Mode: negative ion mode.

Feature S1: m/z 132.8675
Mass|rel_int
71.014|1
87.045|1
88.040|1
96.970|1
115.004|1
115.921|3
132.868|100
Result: Unassigned. Eluted at 1.2 min. Collision energy 40.

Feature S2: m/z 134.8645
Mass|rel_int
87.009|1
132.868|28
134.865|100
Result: Reads as inorganic or metal-containing ion. Eluted at 1.3 min. Collision energy 40.

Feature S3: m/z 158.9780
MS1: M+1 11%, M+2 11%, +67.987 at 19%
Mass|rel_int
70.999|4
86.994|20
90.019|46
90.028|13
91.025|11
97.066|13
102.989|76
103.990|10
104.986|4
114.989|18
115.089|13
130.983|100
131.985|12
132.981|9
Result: Precursor loses CO to 130.983, CO2 to 114.989. Eluted at 1.3 min. Collision energy 40.

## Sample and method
Sample origin: Caenorhabditis elegans
Treatment: heat shock
Method: negative mode
Fraction: 4-4.5 min
Run details: fractionation: fraction 4-4.5 min
Title: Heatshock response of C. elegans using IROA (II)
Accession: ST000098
